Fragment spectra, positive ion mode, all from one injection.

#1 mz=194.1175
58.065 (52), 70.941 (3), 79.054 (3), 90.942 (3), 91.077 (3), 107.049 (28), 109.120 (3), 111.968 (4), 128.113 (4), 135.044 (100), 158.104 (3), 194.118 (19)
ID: [M]+ of C11H16NO2; best candidate, uncertain: (4-carboxyphenyl)methyl-trimethylazanium, C[N+](C)(C)Cc1ccc(C(=O)O)cc1. It comes off at 7.6 min.
Peaks: 194.118 C11H16NO2+ (precursor) | 135.044 C8H7O2+ | 107.049 C7H7O+ | 58.065 C3H8N+
Chance of each structure for C11H16NO2 [M]+: (4-carboxyphenyl)methyl-trimethylazanium, C[N+](C)(C)Cc1ccc(C(=O)O)cc1, p=0.57 | (3-carboxyphenyl)methyl-trimethylazanium, C[N+](C)(C)Cc1cccc(C(=O)O)c1, p=0.06 | none of these, p=0.37

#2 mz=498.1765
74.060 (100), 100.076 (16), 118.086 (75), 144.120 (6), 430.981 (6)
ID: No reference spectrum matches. Ranked ion formulas (unconfirmed): C26H28NO9+ (score 0.70, explains 82%). If C26H28NO9+: fragment formulas: 118.086 C5H12NO2+, 100.076 C5H10NO+, 74.060 C3H8NO+. It comes off at 7.4 min.

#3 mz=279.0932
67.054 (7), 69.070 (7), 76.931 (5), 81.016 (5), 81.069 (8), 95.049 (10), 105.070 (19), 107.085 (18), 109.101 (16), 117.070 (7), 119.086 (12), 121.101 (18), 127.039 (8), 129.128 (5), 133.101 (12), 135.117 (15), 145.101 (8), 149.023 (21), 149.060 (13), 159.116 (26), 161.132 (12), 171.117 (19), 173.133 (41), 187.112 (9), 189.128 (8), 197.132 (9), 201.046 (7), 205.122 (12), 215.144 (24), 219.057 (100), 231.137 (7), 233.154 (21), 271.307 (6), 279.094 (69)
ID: Best ion formula, uncertain: C18H16OP+. This scan alone may not settle the call. Much of the strong signal is not assigned to this ion. It comes off at 7.3 min.

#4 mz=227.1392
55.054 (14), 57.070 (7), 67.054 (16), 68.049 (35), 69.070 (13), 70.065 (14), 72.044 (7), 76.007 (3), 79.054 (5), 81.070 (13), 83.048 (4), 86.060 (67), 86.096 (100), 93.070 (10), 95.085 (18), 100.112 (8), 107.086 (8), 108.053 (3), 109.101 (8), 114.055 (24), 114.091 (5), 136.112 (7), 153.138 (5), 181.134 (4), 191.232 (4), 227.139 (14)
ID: Tentatively cyclo(L-Leu-L-4-Hyp), CC(C)CC1NC(=O)C2CC(O)CN2C1=O or a related isomer (C11H18N2O3, [M+H]+). Class: Carboxylic acids and derivatives. It comes off at 7.7 min.
Peaks: 227.139 C11H19N2O3+ (precursor) | 181.134 C10H17N2O+ | 153.138 C9H17N2+ | 136.112 C9H14N+ | 114.091 C6H12NO+ | 114.055 C5H8NO2+ | 109.101 C8H13+ | 107.086 C8H11+ | 100.112 C6H14N+ | 95.085 C7H11+ | 93.070 C7H9+ | 86.096 C5H12N+ | 86.060 C4H8NO+ | 81.070 C6H9+ | 79.054 C6H7+ | 72.044 C3H6NO+ | 70.065 C4H8N+ | 69.070 C5H9+ | 68.049 C4H6N+ | 67.054 C5H7+ | 57.070 C4H9+ | 55.054 C4H7+
Chance of each structure for C11H18N2O3 [M+H]+: cyclo(L-Leu-L-4-Hyp), CC(C)CC1NC(=O)C2CC(O)CN2C1=O, p=0.41 | CC(C)CC1NC(=O)C2C(O)CCN2C1=O, p=0.26 | CCC(C)C1NC(=O)C2C(O)CCN2C1=O, p=0.05 | CCC(C)C1NC(=O)C2CCC(O)N2C1=O, p=0.04 | CC(C)CC1N=C(O)C2CCC(O)N2C1=O, p=0.03 | none of these, p=0.21

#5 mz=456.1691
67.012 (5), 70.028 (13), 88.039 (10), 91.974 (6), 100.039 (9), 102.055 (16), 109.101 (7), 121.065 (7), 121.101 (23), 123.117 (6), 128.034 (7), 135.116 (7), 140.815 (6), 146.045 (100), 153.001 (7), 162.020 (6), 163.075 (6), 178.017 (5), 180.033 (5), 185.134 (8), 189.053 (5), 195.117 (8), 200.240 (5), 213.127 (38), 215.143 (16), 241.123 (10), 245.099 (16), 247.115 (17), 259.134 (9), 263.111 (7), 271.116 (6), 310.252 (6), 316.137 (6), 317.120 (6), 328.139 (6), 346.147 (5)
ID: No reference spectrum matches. No confident formula. Low-mass fragments fit 146.045 C5H8NO4+, 128.034 C5H6NO3+, 123.117 C9H15+, 121.101 C9H13+, 121.065 C8H9O+, 109.101 C8H13+, 102.055 C4H8NO2+, 100.039 C4H6NO2+, 88.039 C3H6NO2+, 70.028 C3H4NO+. It comes off at 7.3 min.

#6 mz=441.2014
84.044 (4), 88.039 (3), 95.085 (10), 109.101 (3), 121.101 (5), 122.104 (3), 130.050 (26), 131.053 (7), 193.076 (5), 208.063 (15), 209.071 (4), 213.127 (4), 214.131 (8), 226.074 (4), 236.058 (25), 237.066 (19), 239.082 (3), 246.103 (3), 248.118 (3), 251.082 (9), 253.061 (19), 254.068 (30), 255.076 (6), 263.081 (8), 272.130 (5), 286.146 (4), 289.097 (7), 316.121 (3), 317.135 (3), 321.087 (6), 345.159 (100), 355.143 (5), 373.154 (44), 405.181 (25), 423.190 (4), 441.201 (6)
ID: Best ion formula, uncertain: C24H29N2O6+. Class: Diazanaphthalenes. It comes off at 7.6 min.
Peaks: 441.201 C24H29N2O6+ (precursor) | 423.190 C24H27N2O5+ | 405.181 C24H25N2O4+ | 373.154 C23H21N2O3+ | 355.143 C23H19N2O2+ | 345.159 C22H21N2O2+ | 263.081 C16H11N2O2+ | 255.076 C14H11N2O3+ | 254.068 C14H10N2O3+• | 253.061 C14H9N2O3+ | 251.082 C15H11N2O2+ | 237.066 C14H9N2O2+ | 236.058 C14H8N2O2+• | 209.071 C13H9N2O+ | 208.063 C13H8N2O+• | 193.076 C13H9N2+ | 130.050 C5H8NO3+ | 121.101 C9H13+ | 95.085 C7H11+ | 84.044 C4H6NO+
Chance of each structure for C24H28N2O6 [M+H]+: Streptophenazine H, COC(=O)c1cccc2nc3c(C(C(=O)OC)C(O)CCCC(C)(C)O)cccc3nc12, p=0.09 | CCC(CO)CCCC(C(=O)OC)C(O)c1cccc2nc3c(C(=O)O)cccc3nc12 (in silico), p=0.05 | none of these, p=0.86

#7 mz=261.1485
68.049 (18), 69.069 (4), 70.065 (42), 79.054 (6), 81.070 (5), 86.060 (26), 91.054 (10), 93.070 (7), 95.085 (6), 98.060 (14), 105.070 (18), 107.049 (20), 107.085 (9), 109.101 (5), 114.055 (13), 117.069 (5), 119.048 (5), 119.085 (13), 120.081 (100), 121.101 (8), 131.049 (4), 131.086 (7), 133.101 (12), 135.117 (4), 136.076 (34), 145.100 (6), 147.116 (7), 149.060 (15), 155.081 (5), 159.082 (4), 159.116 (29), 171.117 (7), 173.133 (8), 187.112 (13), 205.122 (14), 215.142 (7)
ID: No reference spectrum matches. No confident formula. Low-mass fragments fit 171.117 C13H15+, 159.116 C12H15+, 147.116 C11H15+, 133.101 C10H13+, 121.101 C9H13+, 119.085 C9H11+, 117.069 C9H9+, 109.101 C8H13+, 107.085 C8H11+, 107.049 C7H7O+, 105.070 C8H9+, 98.060 C5H8NO+, 95.085 C7H11+, 93.070 C7H9+, 91.054 C7H7+, 86.060 C4H8NO+, 79.054 C6H7+, 70.065 C4H8N+, 68.049 C4H6N+. It comes off at 7.3 min.

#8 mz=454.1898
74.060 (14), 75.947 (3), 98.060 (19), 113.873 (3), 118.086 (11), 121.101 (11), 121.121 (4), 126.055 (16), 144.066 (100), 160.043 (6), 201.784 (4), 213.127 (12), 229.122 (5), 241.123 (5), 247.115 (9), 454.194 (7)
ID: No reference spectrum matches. Ranked ion formulas (unconfirmed): C22H32NO7S+ (score 0.74, explains 80%). If C22H32NO7S+: assigned ions: 247.115 C15H19OS+, 229.122 C15H17O2+, 213.127 C15H17O+, 160.043 C6H10NO2S+, 144.066 C6H10NO3+, 126.055 C6H8NO2+, 121.101 C9H13+, 118.086 C5H12NO2+, 98.060 C5H8NO+, 74.060 C3H8NO+. It comes off at 7.7 min.

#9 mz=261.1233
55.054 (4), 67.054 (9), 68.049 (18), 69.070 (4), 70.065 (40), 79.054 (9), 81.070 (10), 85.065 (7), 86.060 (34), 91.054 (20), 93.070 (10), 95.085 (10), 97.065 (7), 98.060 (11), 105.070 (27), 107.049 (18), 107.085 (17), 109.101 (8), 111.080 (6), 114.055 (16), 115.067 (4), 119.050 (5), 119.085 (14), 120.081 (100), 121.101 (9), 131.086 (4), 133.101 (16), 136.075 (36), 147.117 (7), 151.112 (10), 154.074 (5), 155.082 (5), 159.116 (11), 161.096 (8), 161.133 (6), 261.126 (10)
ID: C14H17N2O3+; most likely C14H16N2O3 as [M+H]+. No structure assigned. Class: Carboxylic acids and derivatives. It comes off at 7.3 min.
Peaks: 261.126 C14H17N2O3+ (precursor) | 161.133 C12H17+ | 161.096 C11H13O+ | 159.116 C12H15+ | 155.082 C7H11N2O2+ | 151.112 C10H15O+ | 147.117 C11H15+ | 136.075 C8H10NO+ | 133.101 C10H13+ | 121.101 C9H13+ | 120.081 C8H10N+ | 119.085 C9H11+ | 119.050 C8H7O+ | 114.055 C5H8NO2+ | 111.080 C7H11O+ | 109.101 C8H13+ | 107.085 C8H11+ | 107.049 C7H7O+ | 105.070 C8H9+ | 98.060 C5H8NO+ | 97.065 C6H9O+ | 95.085 C7H11+ | 93.070 C7H9+ | 91.054 C7H7+ | 86.060 C4H8NO+ | 85.065 C5H9O+ | 81.070 C6H9+ | 79.054 C6H7+ | 70.065 C4H8N+ | 68.049 C4H6N+ | 67.054 C5H7+ | 55.054 C4H7+
Chance of each structure for C14H16N2O3 [M+H]+: cyclo(Phe-4-Hyp), O=C1C(Cc2ccccc2)N=C(O)C2CC(O)CN12, p=0.30 | cyclo(tyrosyl-prolyl), O=C1NC(Cc2ccc(O)cc2)C(=O)N2CCCC12, p=0.27 | cyclo(-L-Phe-D-6-Hyp), O=C1C(Cc2ccccc2)N=C(O)C2(O)CCCN12, p=0.09 | O=C1NC(Cc2ccccc2)C(=O)N2CCC(O)C12, p=0.03 | none of these, p=0.31

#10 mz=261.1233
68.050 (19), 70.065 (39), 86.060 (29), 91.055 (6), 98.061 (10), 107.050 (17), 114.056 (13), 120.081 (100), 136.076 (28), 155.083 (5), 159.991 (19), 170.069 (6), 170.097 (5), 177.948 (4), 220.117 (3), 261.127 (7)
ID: Best ion formula, uncertain: C14H17N2O3+. The call may need more than this one scan. It comes off at 7.7 min.
Peaks: 136.076 C8H10NO+ | 120.081 C8H10N+ | 114.056 C5H8NO2+ | 107.050 C7H7O+ | 98.061 C5H8NO+ | 91.055 C7H7+ | 86.060 C4H8NO+ | 70.065 C4H8N+ | 68.050 C4H6N+
Chance of each structure for C14H16N2O3 [M+H]+: cyclo(tyrosyl-prolyl), O=C1NC(Cc2ccc(O)cc2)C(=O)N2CCCC12, p=0.52 | O=C1NC2CCCN(C2=O)C1Cc1ccc(O)cc1, p=0.03 | none of these, p=0.45

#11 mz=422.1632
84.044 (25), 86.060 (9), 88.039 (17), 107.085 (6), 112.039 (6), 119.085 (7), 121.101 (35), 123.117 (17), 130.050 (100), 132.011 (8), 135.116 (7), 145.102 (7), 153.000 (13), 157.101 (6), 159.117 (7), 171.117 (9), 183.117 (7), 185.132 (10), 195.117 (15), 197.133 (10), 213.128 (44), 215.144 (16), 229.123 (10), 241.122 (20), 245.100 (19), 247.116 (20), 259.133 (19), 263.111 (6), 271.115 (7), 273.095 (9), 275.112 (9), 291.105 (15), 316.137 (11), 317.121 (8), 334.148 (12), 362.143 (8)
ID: C21H28NO6S+; most likely C21H27NO6S as [M+H]+. No structure assigned. It comes off at 7.7 min.
Peaks: 317.121 C18H21O3S+ | 316.137 C18H22NO2S+ | 291.105 C16H19O3S+ | 271.115 C17H19OS+ | 263.111 C15H19O2S+ | 259.133 C16H19O3+ | 247.116 C15H19OS+ | 245.100 C15H17OS+ | 241.122 C16H17O2+ | 215.144 C15H19O+ | 213.128 C15H17O+ | 197.133 C15H17+ | 195.117 C15H15+ | 185.132 C14H17+ | 183.117 C14H15+ | 171.117 C13H15+ | 159.117 C12H15+ | 157.101 C12H13+ | 153.000 C7H5O2S+ | 145.102 C11H13+ | 135.116 C10H15+ | 132.011 C4H6NO2S+ | 130.050 C5H8NO3+ | 123.117 C9H15+ | 121.101 C9H13+ | 119.085 C9H11+ | 112.039 C5H6NO2+ | 107.085 C8H11+ | 88.039 C3H6NO2+ | 86.060 C4H8NO+ | 84.044 C4H6NO+

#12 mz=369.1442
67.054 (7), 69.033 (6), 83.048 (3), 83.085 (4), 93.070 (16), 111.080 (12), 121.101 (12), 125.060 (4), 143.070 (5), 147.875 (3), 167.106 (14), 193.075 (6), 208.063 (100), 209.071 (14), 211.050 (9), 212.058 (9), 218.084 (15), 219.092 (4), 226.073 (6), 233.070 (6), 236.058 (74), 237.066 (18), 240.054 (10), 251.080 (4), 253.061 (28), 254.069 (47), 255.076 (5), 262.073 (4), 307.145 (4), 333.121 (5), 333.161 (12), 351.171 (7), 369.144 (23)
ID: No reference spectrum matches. Ranked ion formulas (unconfirmed): C20H21N2O5+ (score 0.72, explains 93%). If right, neutral C20H20N2O5, [M+H]+. If C20H21N2O5+: fragments: 255.076 C14H11N2O3+, 253.061 C14H9N2O3+, 251.080 C15H11N2O2+, 237.066 C14H9N2O2+, 233.070 C15H9N2O+, 219.092 C15H11N2+, 211.050 C12H7N2O2+, 209.071 C13H9N2O+, 193.075 C13H9N2+, 167.106 C10H15O2+, 143.070 C7H11O3+, 125.060 C7H9O2+, 121.101 C9H13+, 111.080 C7H11O+, 93.070 C7H9+, 83.085 C6H11+, 69.033 C4H5O+, 67.054 C5H7+. It comes off at 7.7 min.

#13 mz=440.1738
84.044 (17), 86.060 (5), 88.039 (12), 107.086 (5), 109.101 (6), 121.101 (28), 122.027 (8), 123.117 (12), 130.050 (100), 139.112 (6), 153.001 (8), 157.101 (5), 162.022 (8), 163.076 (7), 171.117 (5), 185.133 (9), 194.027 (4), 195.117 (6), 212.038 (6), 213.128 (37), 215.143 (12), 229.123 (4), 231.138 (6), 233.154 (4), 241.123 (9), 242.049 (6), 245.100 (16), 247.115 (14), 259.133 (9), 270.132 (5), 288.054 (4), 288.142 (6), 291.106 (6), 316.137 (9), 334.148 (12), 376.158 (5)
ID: C21H30NO7S+; most likely C21H29NO7S as [M+H]+. No structure assigned. It comes off at 7.7 min.
Peaks: 376.158 C20H26NO4S+ | 334.148 C18H24NO3S+ | 316.137 C18H22NO2S+ | 291.106 C16H19O3S+ | 288.142 C17H22NOS+ | 270.132 C17H20NS+ | 259.133 C16H19O3+ | 247.115 C15H19OS+ | 245.100 C15H17OS+ | 242.049 C10H12NO4S+ | 241.123 C16H17O2+ | 233.154 C15H21O2+ | 231.138 C15H19O2+ | 215.143 C15H19O+ | 213.128 C15H17O+ | 212.038 C9H10NO3S+ | 195.117 C15H15+ | 194.027 C9H8NO2S+ | 185.133 C14H17+ | 171.117 C13H15+ | 163.076 C10H11O2+ | 162.022 C5H8NO3S+ | 157.101 C12H13+ | 153.001 C7H5O2S+ | 139.112 C9H15O+ | 130.050 C5H8NO3+ | 123.117 C9H15+ | 122.027 C3H8NO2S+ | 121.101 C9H13+ | 109.101 C8H13+ | 107.086 C8H11+ | 88.039 C3H6NO2+ | 86.060 C4H8NO+ | 84.044 C4H6NO+

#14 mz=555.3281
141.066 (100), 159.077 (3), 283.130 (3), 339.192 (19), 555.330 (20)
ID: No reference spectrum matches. Ranked ion formulas (unconfirmed): C28H47N2O9+ (score 0.58, explains 92%). If C28H47N2O9+: main product ions: 339.192 C17H27N2O5+, 141.066 C6H9N2O2+. It comes off at 7.4 min.

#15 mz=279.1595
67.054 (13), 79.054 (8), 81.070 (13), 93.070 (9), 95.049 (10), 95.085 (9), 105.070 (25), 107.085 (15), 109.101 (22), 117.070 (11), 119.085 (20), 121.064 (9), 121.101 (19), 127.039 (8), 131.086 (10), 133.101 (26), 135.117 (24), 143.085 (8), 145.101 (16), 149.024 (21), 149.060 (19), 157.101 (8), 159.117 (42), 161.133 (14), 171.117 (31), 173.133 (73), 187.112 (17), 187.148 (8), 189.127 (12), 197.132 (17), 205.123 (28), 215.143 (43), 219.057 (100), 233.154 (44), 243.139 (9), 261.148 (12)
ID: C16H23O4+; most likely C16H22O4 as [M+H]+. No structure assigned. It comes off at 7.3 min.
Peaks: 261.148 C16H21O3+ | 233.154 C15H21O2+ | 215.143 C15H19O+ | 205.123 C13H17O2+ | 197.132 C15H17+ | 189.127 C13H17O+ | 187.148 C14H19+ | 187.112 C13H15O+ | 173.133 C13H17+ | 171.117 C13H15+ | 161.133 C12H17+ | 159.117 C12H15+ | 157.101 C12H13+ | 149.060 C9H9O2+ | 149.024 C8H5O3+ | 145.101 C11H13+ | 143.085 C11H11+ | 135.117 C10H15+ | 133.101 C10H13+ | 131.086 C10H11+ | 127.039 C6H7O3+ | 121.101 C9H13+ | 121.064 C8H9O+ | 119.085 C9H11+ | 117.070 C9H9+ | 109.101 C8H13+ | 107.085 C8H11+ | 105.070 C8H9+ | 95.085 C7H11+ | 95.049 C6H7O+ | 93.070 C7H9+ | 81.070 C6H9+ | 79.054 C6H7+ | 67.054 C5H7+

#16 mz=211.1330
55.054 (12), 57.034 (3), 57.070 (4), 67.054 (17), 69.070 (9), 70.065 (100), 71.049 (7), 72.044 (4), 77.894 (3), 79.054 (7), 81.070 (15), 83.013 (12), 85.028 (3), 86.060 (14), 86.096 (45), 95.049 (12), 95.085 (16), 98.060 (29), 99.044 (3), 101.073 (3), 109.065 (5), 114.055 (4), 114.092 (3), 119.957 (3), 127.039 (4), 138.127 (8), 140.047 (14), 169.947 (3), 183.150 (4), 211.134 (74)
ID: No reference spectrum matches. No confident formula. Low-mass fragments fit 138.127 C9H16N+, 109.065 C7H9O+, 95.085 C7H11+, 95.049 C6H7O+, 86.096 C5H12N+, 83.013 C4H3O2+, 81.070 C6H9+, 79.054 C6H7+, 71.049 C4H7O+, 69.070 C5H9+, 67.054 C5H7+, 55.054 C4H7+. It comes off at 7.4 min.

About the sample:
Organism: Amycolatopsis japonicum
Mass spectrometer: Orbitrap ID-X
Preparation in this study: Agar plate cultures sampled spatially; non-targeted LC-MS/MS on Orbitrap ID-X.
Sample: setting: agar plate
Study: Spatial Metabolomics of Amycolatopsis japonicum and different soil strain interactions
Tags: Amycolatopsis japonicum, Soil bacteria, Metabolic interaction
